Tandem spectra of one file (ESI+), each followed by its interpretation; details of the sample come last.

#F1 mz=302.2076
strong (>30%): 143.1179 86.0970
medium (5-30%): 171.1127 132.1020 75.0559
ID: [M+H]+ of C14H27N3O4; a weak lead is Gly-Leu-Ile, CCC(C)C(NC(=O)C(CC(C)C)NC(=O)CN)C(=O)O or something close to it. Confidence 0.50. Observed at 3.9 min.
Annotated peaks: 171.1127 C8H15N2O2+; 143.1179 C7H15N2O+; 132.1020 C6H14NO2+; 86.0970 C5H12N+; 75.0559 C2H7N2O+
Possible structures for C14H27N3O4 [M+H]+ (probability): Gly-Ile-Ile, CCC(C)C(NC(=O)C(NC(=O)CN)C(C)CC)C(=O)O, p=0.17; Gly-Leu-Ile, CCC(C)C(NC(=O)C(CC(C)C)NC(=O)CN)C(=O)O, p=0.05; Gly-Ile-Leu, CCC(C)C(NC(=O)CN)C(=O)NC(CC(C)C)C(=O)O, p=0.04; none of these, p=0.74

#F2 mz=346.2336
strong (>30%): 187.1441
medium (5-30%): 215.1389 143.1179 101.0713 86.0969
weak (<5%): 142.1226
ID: [M+H]+ of C16H31N3O5; a weak lead is Thr-Ile-Leu, CCC(C)C(NC(=O)C(N)C(C)O)C(=O)NC(CC(C)C)C(=O)O or something close to it. Class: Polypeptides. Confidence 0.51. Observed at 4.0 min.
Annotated peaks: 215.1389 C10H19N2O3+; 187.1441 C9H19N2O2+; 143.1179 C7H15N2O+; 142.1226 C8H16NO+; 101.0713 C4H9N2O+; 86.0969 C5H12N+
Possible structures for C16H31N3O5 [M+H]+ (probability): Thr-Ile-Leu, CCC(C)C(NC(=O)C(N)C(C)O)C(=O)NC(CC(C)C)C(=O)O, p=0.09; Thr-Ile-Ile, CCC(C)C(NC(=O)C(NC(=O)C(N)C(C)O)C(C)CC)C(=O)O, p=0.05; Thr-Leu-Leu, CC(C)CC(NC(=O)C(CC(C)C)NC(=O)C(N)C(C)O)C(=O)O, p=0.05; Thr-Leu-Ile, CCC(C)C(NC(=O)C(CC(C)C)NC(=O)C(N)C(C)O)C(=O)O, p=0.04; none of these, p=0.77

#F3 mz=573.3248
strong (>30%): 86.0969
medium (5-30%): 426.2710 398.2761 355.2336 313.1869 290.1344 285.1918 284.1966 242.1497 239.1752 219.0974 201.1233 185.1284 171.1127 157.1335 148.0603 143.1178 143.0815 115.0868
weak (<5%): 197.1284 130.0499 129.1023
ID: C25H45N6O9+; most likely C25H44N6O9 as [M+H]+. No structure assigned. Confidence 0.81. Observed at 3.5 min.
Annotated peaks: 290.1344 C11H20N3O6+; 285.1918 C13H25N4O3+; 284.1966 C14H26N3O3+; 242.1497 C11H20N3O3+; 239.1752 C13H23N2O2+; 219.0974 C8H15N2O5+; 201.1233 C9H17N2O3+; 197.1284 C10H17N2O2+; 185.1284 C9H17N2O2+; 171.1127 C8H15N2O2+; 157.1335 C8H17N2O+; 148.0603 C5H10NO4+; 143.1178 C7H15N2O+; 143.0815 C6H11N2O2+; 130.0499 C5H8NO3+; 115.0868 C5H11N2O+; 86.0969 C5H12N+

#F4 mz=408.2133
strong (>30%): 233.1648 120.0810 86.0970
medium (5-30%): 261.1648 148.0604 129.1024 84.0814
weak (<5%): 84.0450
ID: C20H30N3O6+; most likely C20H29N3O6 as [M+H]+. No structure assigned. Class: Polypeptides. Confidence 0.99. Observed at 3.5 min.
Annotated peaks: 233.1648 C14H21N2O+; 148.0604 C5H10NO4+; 86.0970 C5H12N+; 84.0814 C5H10N+; 84.0450 C4H6NO+
Possible structures for C20H29N3O6 [M+H]+ (probability): Leu-Phe-Glu, CC(C)CC(N)C(=O)NC(Cc1ccccc1)C(=O)NC(CCC(=O)O)C(=O)O, p=0.28; Ile-Phe-Glu, CCC(C)C(N)C(=O)NC(Cc1ccccc1)C(=O)NC(CCC(=O)O)C(=O)O, p=0.17; none of these, p=0.55

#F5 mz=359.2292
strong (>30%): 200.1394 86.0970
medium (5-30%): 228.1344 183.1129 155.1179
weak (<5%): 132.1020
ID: [M+H]+ of C16H30N4O5; a weak lead is Asn-Leu-Ile, CCC(C)C(NC(=O)C(CC(C)C)NC(=O)C(N)CC(N)=O)C(=O)O or something close to it. Class: Polypeptides. Confidence 0.52. Observed at 3.9 min.
Annotated peaks: 228.1344 C10H18N3O3+; 200.1394 C9H18N3O2+; 183.1129 C9H15N2O2+; 155.1179 C8H15N2O+; 132.1020 C6H14NO2+; 86.0970 C5H12N+

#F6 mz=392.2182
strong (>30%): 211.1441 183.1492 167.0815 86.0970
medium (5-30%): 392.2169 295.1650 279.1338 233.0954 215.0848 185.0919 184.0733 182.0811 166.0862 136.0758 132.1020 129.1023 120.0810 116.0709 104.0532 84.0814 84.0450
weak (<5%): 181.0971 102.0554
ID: C20H30N3O5+; most likely C20H29N3O5 as [M+H]+. No structure assigned. A better scan would help confirm this. Confidence 0.86. Observed at 3.5 min.
Annotated peaks: 392.2169 C20H30N3O5+ precursor; 295.1650 C15H23N2O4+ (C5H7NO lost); 279.1338 C14H19N2O4+; 215.0848 C17H11+; 211.1441 C11H19N2O2+; 185.0919 C8H13N2O3+; 184.0733 C9H12O4+•; 183.1492 C10H19N2O+; 182.0811 C9H12NO3+; 181.0971 C9H13N2O2+; 167.0815 C8H11N2O2+; 166.0862 C9H12NO2+; 136.0758 C8H10NO+; 132.1020 C6H14NO2+; 116.0709 C5H10NO2+; 102.0554 C4H8NO2+; 86.0970 C5H12N+; 84.0814 C5H10N+; 84.0450 C4H6NO+

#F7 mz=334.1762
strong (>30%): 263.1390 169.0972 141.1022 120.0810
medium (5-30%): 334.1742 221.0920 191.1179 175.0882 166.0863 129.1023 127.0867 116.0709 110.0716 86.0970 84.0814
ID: Likely Ala-Pro-Phe, CC(N)C(=O)N1CCCC1C(=O)NC(Cc1ccccc1)C(=O)O or a close isomer (C17H23N3O4, [M+H]+). Confidence 0.73. Observed at 3.4 min.
Annotated peaks: 334.1742 C17H24N3O4+ precursor; 263.1390 C14H19N2O3+ (C3H5NO lost); 221.0920 C11H13N2O3+; 191.1179 C11H15N2O+; 169.0972 C8H13N2O2+; 166.0863 C9H12NO2+; 141.1022 C7H13N2O+; 127.0867 C6H11N2O+; 116.0709 C5H10NO2+; 110.0716 C5H8N3+; 86.0970 C5H12N+; 84.0814 C5H10N+
Possible structures for C17H23N3O4 [M+H]+ (probability): Ala-Pro-Phe, CC(N)C(=O)N1CCCC1C(=O)NC(Cc1ccccc1)C(=O)O, p=0.73; none of these, p=0.27

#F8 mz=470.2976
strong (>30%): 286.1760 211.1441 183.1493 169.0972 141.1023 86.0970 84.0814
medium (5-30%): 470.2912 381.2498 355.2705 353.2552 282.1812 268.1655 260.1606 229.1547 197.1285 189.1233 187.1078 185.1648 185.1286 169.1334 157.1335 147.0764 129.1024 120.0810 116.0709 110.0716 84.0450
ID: C22H40N5O6+; most likely C22H39N5O6 as [M+H]+. No structure assigned. Confidence 0.79. Observed at 3.4 min.
Annotated peaks: 381.2498 C19H33N4O4+ (C3H7NO2 lost); 355.2705 C18H35N4O3+; 353.2552 C18H33N4O3+; 286.1760 C13H24N3O4+; 282.1812 C14H24N3O3+; 268.1655 C13H22N3O3+; 260.1606 C11H22N3O4+; 229.1547 C11H21N2O3+; 211.1441 C11H19N2O2+; 197.1285 C10H17N2O2+; 189.1233 C8H17N2O3+; 187.1078 C8H15N2O3+; 185.1648 C10H21N2O+; 185.1286 C9H17N2O2+; 183.1493 C10H19N2O+; 169.1334 C9H17N2O+; 169.0972 C8H13N2O2+; 157.1335 C8H17N2O+; 147.0764 C5H11N2O3+; 141.1023 C7H13N2O+; 116.0709 C5H10NO2+; 110.0716 C5H8N3+; 86.0970 C5H12N+; 84.0814 C5H10N+; 84.0450 C4H6NO+

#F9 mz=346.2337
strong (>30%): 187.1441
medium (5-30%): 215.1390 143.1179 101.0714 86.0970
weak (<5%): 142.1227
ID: [M+H]+ of C16H31N3O5; a weak lead is Thr-Leu-Ile, CCC(C)C(NC(=O)C(CC(C)C)NC(=O)C(N)C(C)O)C(=O)O or something close to it. Class: Polypeptides. Confidence 0.52. Observed at 3.9 min.
Annotated peaks: 215.1390 C10H19N2O3+; 187.1441 C9H19N2O2+; 143.1179 C7H15N2O+; 142.1227 C8H16NO+; 101.0714 C4H9N2O+; 86.0970 C5H12N+
Possible structures for C16H31N3O5 [M+H]+ (probability): Thr-Ile-Ile, CCC(C)C(NC(=O)C(NC(=O)C(N)C(C)O)C(C)CC)C(=O)O, p=0.13; Thr-Ile-Leu, CCC(C)C(NC(=O)C(N)C(C)O)C(=O)NC(CC(C)C)C(=O)O, p=0.07; Thr-Leu-Ile, CCC(C)C(NC(=O)C(CC(C)C)NC(=O)C(N)C(C)O)C(=O)O, p=0.05; none of these, p=0.75

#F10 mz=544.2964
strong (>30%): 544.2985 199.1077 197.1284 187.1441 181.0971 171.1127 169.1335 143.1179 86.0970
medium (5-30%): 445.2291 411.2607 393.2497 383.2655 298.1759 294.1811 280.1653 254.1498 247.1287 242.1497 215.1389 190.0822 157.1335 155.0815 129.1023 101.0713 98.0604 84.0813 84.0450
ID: [M+H]+ of C24H41N5O9; a weak lead is CC(C)CC(NC(=O)C(NC(=O)C1CCCN1C(=O)C(N)C(C)C)C(C)O)C(=O)NC(CC(=O)O)C(=O)O or something close to it. Class: Polypeptides. Confidence 0.52. Observed at 3.3 min.
Annotated peaks: 544.2985 C24H42N5O9+ precursor; 445.2291 C19H33N4O8+ (C5H9NO lost); 298.1759 C14H24N3O4+; 294.1811 C15H24N3O3+; 280.1653 C14H22N3O3+; 254.1498 C12H20N3O3+; 247.1287 C10H19N2O5+; 242.1497 C11H20N3O3+; 215.1389 C10H19N2O3+; 199.1077 C9H15N2O3+; 197.1284 C10H17N2O2+; 190.0822 C6H12N3O4+; 187.1441 C9H19N2O2+; 181.0971 C9H13N2O2+; 171.1127 C8H15N2O2+; 169.1335 C9H17N2O+; 157.1335 C8H17N2O+; 155.0815 C7H11N2O2+; 143.1179 C7H15N2O+; 101.0713 C4H9N2O+; 98.0604 C5H8NO+; 86.0970 C5H12N+; 84.0813 C5H10N+; 84.0450 C4H6NO+
Possible structures for C24H41N5O9 [M+H]+ (probability): CC(C)CC(NC(=O)C(NC(=O)C1CCCN1C(=O)C(N)C(C)C)C(C)O)C(=O)NC(CC(=O)O)C(=O)O, p=0.41; none of these, p=0.59

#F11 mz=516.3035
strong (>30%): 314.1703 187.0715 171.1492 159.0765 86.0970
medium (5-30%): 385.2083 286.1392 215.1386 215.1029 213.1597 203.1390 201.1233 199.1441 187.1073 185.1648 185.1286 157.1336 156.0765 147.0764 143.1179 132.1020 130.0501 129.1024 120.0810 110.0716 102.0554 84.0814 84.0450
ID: C23H42N5O8+; most likely C23H41N5O8 as [M+H]+. No structure assigned. A better scan would help confirm this. Confidence 0.77. Observed at 3.8 min.
Annotated peaks: 385.2083 C17H29N4O6+; 286.1392 C12H20N3O5+; 215.1386 C10H19N2O3+; 215.1029 C9H15N2O4+; 213.1597 C11H21N2O2+; 203.1390 C9H19N2O3+; 201.1233 C9H17N2O3+; 199.1441 C10H19N2O2+; 187.1073 C8H15N2O3+; 187.0715 C7H11N2O4+; 185.1648 C10H21N2O+; 185.1286 C9H17N2O2+; 171.1492 C9H19N2O+; 159.0765 C6H11N2O3+; 157.1336 C8H17N2O+; 156.0765 C6H10N3O2+; 147.0764 C5H11N2O3+; 143.1179 C7H15N2O+; 132.1020 C6H14NO2+; 130.0501 C5H8NO3+; 110.0716 C5H8N3+; 102.0554 C4H8NO2+; 86.0970 C5H12N+; 84.0814 C5H10N+; 84.0450 C4H6NO+

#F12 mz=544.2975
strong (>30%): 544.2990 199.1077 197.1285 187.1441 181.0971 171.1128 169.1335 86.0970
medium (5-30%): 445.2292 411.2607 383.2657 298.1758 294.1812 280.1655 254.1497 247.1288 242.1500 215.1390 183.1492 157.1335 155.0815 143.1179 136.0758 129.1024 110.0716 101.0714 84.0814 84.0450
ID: [M+H]+ of C24H41N5O9; a weak lead is CC(C)CC(NC(=O)C(NC(=O)C1CCCN1C(=O)C(N)C(C)C)C(C)O)C(=O)NC(CC(=O)O)C(=O)O or something close to it. Class: Polypeptides. Confidence 0.52. Observed at 3.3 min.
Annotated peaks: 544.2990 C24H42N5O9+ precursor; 445.2292 C19H33N4O8+ (C5H9NO lost); 298.1758 C14H24N3O4+; 294.1812 C15H24N3O3+; 280.1655 C14H22N3O3+; 254.1497 C12H20N3O3+; 247.1288 C10H19N2O5+; 242.1500 C11H20N3O3+; 215.1390 C10H19N2O3+; 199.1077 C9H15N2O3+; 197.1285 C10H17N2O2+; 187.1441 C9H19N2O2+; 183.1492 C10H19N2O+; 181.0971 C9H13N2O2+; 171.1128 C8H15N2O2+; 169.1335 C9H17N2O+; 157.1335 C8H17N2O+; 155.0815 C7H11N2O2+; 143.1179 C7H15N2O+; 136.0758 C8H10NO+; 110.0716 C5H8N3+; 101.0714 C4H9N2O+; 86.0970 C5H12N+; 84.0814 C5H10N+; 84.0450 C4H6NO+
Possible structures for C24H41N5O9 [M+H]+ (probability): CC(C)CC(NC(=O)C(NC(=O)C1CCCN1C(=O)C(N)C(C)C)C(C)O)C(=O)NC(CC(=O)O)C(=O)O, p=0.41; none of these, p=0.59

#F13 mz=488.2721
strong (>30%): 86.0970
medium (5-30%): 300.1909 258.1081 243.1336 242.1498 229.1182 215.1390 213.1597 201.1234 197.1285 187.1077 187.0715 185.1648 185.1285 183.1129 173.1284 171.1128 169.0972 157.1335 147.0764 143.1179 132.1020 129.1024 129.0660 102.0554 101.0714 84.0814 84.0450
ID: C21H38N5O8+; most likely C21H37N5O8 as [M+H]+. No structure assigned. Confidence 0.81. Observed at 3.4 min.
Annotated peaks: 258.1081 C10H16N3O5+; 243.1336 C11H19N2O4+; 242.1498 C11H20N3O3+; 229.1182 C10H17N2O4+; 215.1390 C10H19N2O3+; 213.1597 C11H21N2O2+; 201.1234 C9H17N2O3+; 197.1285 C10H17N2O2+; 187.1077 C8H15N2O3+; 187.0715 C7H11N2O4+; 185.1648 C10H21N2O+; 185.1285 C9H17N2O2+; 183.1129 C9H15N2O2+; 173.1284 C8H17N2O2+; 171.1128 C8H15N2O2+; 169.0972 C8H13N2O2+; 157.1335 C8H17N2O+; 147.0764 C5H11N2O3+; 143.1179 C7H15N2O+; 132.1020 C6H14NO2+; 129.0660 C5H9N2O2+; 102.0554 C4H8NO2+; 101.0714 C4H9N2O+; 86.0970 C5H12N+; 84.0814 C5H10N+; 84.0450 C4H6NO+

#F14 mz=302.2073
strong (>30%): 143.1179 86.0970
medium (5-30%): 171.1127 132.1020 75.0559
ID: [M+H]+ of C14H27N3O4; a weak lead is Gly-Leu-Ile, CCC(C)C(NC(=O)C(CC(C)C)NC(=O)CN)C(=O)O or something close to it. Confidence 0.50. Observed at 3.9 min.
Annotated peaks: 171.1127 C8H15N2O2+; 143.1179 C7H15N2O+; 132.1020 C6H14NO2+; 86.0970 C5H12N+; 75.0559 C2H7N2O+
Possible structures for C14H27N3O4 [M+H]+ (probability): Gly-Ile-Ile, CCC(C)C(NC(=O)C(NC(=O)CN)C(C)CC)C(=O)O, p=0.17; Gly-Leu-Ile, CCC(C)C(NC(=O)C(CC(C)C)NC(=O)CN)C(=O)O, p=0.05; Gly-Ile-Leu, CCC(C)C(NC(=O)CN)C(=O)NC(CC(C)C)C(=O)O, p=0.04; none of these, p=0.74

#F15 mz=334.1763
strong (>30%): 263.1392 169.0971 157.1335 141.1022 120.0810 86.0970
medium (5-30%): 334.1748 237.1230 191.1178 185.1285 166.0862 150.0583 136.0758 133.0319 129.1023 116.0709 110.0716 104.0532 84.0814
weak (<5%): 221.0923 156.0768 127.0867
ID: [M+H]+ of C17H23N3O4; a weak lead is Pro-Ala-Phe, CC(NC(=O)C1CCCN1)C(=O)NC(Cc1ccccc1)C(=O)O or something close to it. A better scan would help confirm this. Confidence 0.61. Observed at 3.3 min.
Annotated peaks: 334.1748 C17H24N3O4+ precursor; 263.1392 C14H19N2O3+ (C3H5NO lost); 237.1230 C12H17N2O3+ (C5H7NO lost); 221.0923 C11H13N2O3+; 191.1178 C11H15N2O+; 185.1285 C9H17N2O2+; 169.0971 C8H13N2O2+; 166.0862 C9H12NO2+; 157.1335 C8H17N2O+; 156.0768 C6H10N3O2+; 141.1022 C7H13N2O+; 136.0758 C8H10NO+; 127.0867 C6H11N2O+; 116.0709 C5H10NO2+; 110.0716 C5H8N3+; 86.0970 C5H12N+; 84.0814 C5H10N+
Possible structures for C17H23N3O4 [M+H]+ (probability): Pro-Ala-Phe, CC(NC(=O)C1CCCN1)C(=O)NC(Cc1ccccc1)C(=O)O, p=0.61; none of these, p=0.39

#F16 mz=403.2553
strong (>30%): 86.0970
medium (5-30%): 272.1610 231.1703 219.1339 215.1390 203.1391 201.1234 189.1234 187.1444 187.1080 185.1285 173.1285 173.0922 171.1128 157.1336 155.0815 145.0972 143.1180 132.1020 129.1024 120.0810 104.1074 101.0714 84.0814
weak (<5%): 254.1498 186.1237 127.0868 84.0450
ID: Tentative composition C18H35N4O6+. Confidence 0.60. Observed at 3.5 min.
Annotated peaks: 272.1610 C12H22N3O4+; 254.1498 C12H20N3O3+; 231.1703 C11H23N2O3+; 219.1339 C9H19N2O4+; 215.1390 C10H19N2O3+; 203.1391 C9H19N2O3+; 201.1234 C9H17N2O3+; 189.1234 C8H17N2O3+; 187.1444 C9H19N2O2+; 187.1080 C8H15N2O3+; 186.1237 C8H16N3O2+; 185.1285 C9H17N2O2+; 173.1285 C8H17N2O2+; 173.0922 C7H13N2O3+; 171.1128 C8H15N2O2+; 157.1336 C8H17N2O+; 155.0815 C7H11N2O2+; 145.0972 C6H13N2O2+; 143.1180 C7H15N2O+; 132.1020 C6H14NO2+; 127.0868 C6H11N2O+; 104.1074 C5H14NO+; 101.0714 C4H9N2O+; 86.0970 C5H12N+; 84.0814 C5H10N+; 84.0450 C4H6NO+

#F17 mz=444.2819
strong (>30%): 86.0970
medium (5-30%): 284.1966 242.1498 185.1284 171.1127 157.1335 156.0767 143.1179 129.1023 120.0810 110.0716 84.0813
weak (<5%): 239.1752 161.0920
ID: C20H38N5O6+; most likely C20H37N5O6 as [M+H]+. No structure assigned. Confidence 0.89. Observed at 3.9 min.
Annotated peaks: 284.1966 C14H26N3O3+; 242.1498 C11H20N3O3+; 239.1752 C13H23N2O2+; 185.1284 C9H17N2O2+; 171.1127 C8H15N2O2+; 161.0920 C6H13N2O3+; 157.1335 C8H17N2O+; 156.0767 C6H10N3O2+; 143.1179 C7H15N2O+; 110.0716 C5H8N3+; 86.0970 C5H12N+; 84.0813 C5H10N+

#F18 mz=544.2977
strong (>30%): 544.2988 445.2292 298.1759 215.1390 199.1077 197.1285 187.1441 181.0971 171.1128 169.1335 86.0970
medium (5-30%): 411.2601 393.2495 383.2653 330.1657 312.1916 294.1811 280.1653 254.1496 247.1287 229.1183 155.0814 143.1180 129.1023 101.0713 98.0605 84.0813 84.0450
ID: [M+H]+ of C24H41N5O9; a weak lead is CC(C)CC(NC(=O)C(NC(=O)C1CCCN1C(=O)C(N)C(C)C)C(C)O)C(=O)NC(CC(=O)O)C(=O)O or something close to it. Class: Polypeptides. Confidence 0.52. Observed at 3.4 min.
Annotated peaks: 544.2988 C24H42N5O9+ precursor; 445.2292 C19H33N4O8+ (C5H9NO lost); 330.1657 C14H24N3O6+; 312.1916 C15H26N3O4+; 298.1759 C14H24N3O4+; 294.1811 C15H24N3O3+; 280.1653 C14H22N3O3+; 254.1496 C12H20N3O3+; 247.1287 C10H19N2O5+; 229.1183 C10H17N2O4+; 215.1390 C10H19N2O3+; 199.1077 C9H15N2O3+; 197.1285 C10H17N2O2+; 187.1441 C9H19N2O2+; 181.0971 C9H13N2O2+; 171.1128 C8H15N2O2+; 169.1335 C9H17N2O+; 155.0814 C7H11N2O2+; 143.1180 C7H15N2O+; 101.0713 C4H9N2O+; 98.0605 C5H8NO+; 86.0970 C5H12N+; 84.0813 C5H10N+; 84.0450 C4H6NO+
Possible structures for C24H41N5O9 [M+H]+ (probability): CC(C)CC(NC(=O)C(NC(=O)C1CCCN1C(=O)C(N)C(C)C)C(C)O)C(=O)NC(CC(=O)O)C(=O)O, p=0.41; none of these, p=0.59

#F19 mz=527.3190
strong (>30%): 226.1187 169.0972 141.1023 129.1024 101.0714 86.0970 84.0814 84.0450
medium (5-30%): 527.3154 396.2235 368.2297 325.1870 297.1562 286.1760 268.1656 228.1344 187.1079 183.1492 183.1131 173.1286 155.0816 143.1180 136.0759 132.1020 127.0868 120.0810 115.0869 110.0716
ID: Low-mass fragments fit 173.1286 C8H17N2O2+, 169.0972 C8H13N2O2+, 155.0816 C7H11N2O2+, 143.1180 C7H15N2O+, 141.1023 C7H13N2O+, 136.0759 C8H10NO+, 132.1020 C6H14NO2+, 127.0868 C6H11N2O+, 115.0869 C5H11N2O+, 110.0716 C5H8N3+, 101.0714 C4H9N2O+, 86.0970 C5H12N+, 84.0814 C5H10N+, 84.0450 C4H6NO+. Observed at 3.8 min.

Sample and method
Organism listed for the study: Lingulodinium
Acquired on: Q Exactive
Sample: method: positive mode; setting: coastal pier, red tide bloom; material: seawater dissolved organic matter (PPL extracted)
Study: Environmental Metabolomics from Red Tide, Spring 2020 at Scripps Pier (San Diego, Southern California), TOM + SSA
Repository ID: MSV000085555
